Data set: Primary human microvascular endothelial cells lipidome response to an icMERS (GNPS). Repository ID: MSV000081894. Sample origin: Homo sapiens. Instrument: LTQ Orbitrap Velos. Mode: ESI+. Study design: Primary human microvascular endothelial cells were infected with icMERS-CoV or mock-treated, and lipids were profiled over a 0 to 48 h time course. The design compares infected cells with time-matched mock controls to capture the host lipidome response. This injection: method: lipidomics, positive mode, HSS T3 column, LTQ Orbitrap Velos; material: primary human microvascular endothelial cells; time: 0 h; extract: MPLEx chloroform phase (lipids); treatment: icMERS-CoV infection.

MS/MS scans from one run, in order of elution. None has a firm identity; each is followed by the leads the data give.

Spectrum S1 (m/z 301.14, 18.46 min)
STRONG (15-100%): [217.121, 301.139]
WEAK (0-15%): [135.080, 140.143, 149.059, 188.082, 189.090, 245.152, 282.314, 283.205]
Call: Small ions: 140.143 C9H18N+.

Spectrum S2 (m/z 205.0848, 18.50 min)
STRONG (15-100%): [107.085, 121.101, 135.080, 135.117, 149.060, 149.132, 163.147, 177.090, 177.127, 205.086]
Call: Small ions: 121.101 C9H13+, 107.085 C8H11+.

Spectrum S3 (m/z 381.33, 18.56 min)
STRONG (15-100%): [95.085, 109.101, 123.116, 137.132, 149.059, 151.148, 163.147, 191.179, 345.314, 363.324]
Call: Small ions: 163.147 C12H19+, 151.148 C11H19+, 137.132 C10H17+, 123.116 C9H15+, 109.101 C8H13+, 95.085 C7H11+.

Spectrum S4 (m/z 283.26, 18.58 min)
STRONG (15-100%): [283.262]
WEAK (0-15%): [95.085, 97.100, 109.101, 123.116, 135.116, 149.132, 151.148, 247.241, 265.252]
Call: Unassigned.

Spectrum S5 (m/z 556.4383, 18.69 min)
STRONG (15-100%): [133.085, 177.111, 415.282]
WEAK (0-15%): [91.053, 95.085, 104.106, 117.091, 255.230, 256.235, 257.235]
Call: Small ions: 104.106 C5H14NO+, 95.085 C7H11+, 91.053 C7H7+.

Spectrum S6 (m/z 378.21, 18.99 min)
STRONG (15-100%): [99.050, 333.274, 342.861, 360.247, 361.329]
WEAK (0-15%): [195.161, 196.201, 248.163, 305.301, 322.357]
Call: No confident match or formula.

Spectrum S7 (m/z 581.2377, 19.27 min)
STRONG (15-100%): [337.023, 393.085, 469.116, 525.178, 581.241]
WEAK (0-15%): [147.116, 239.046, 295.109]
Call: Small ions: 147.116 C11H15+.

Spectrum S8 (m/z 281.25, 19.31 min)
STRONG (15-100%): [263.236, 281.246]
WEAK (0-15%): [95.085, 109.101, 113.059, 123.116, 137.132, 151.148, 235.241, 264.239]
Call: No annotation.

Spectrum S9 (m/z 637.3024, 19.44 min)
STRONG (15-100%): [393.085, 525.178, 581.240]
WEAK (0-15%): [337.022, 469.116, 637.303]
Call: Unknown.

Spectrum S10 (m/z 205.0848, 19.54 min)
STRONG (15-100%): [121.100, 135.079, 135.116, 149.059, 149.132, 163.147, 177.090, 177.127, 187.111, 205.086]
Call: Not annotated.

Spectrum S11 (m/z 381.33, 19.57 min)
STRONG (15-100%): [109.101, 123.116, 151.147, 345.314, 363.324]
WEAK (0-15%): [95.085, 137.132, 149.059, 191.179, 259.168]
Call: Small ions: 151.147 C11H19+, 137.132 C10H17+, 123.116 C9H15+, 109.101 C8H13+, 95.085 C7H11+.

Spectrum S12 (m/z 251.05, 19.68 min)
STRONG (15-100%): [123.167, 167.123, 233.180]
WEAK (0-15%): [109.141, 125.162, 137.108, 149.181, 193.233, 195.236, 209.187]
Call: Not annotated.

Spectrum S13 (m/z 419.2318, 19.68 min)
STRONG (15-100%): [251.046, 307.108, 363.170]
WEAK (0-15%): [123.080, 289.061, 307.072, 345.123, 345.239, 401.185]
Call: Unassigned.

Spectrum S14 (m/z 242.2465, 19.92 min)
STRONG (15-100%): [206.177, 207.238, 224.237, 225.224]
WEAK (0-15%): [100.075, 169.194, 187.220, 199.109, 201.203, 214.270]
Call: Small ions: 169.194 C12H25+.

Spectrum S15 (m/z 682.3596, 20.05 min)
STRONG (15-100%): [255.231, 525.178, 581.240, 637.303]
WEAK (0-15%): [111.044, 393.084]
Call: Not annotated.
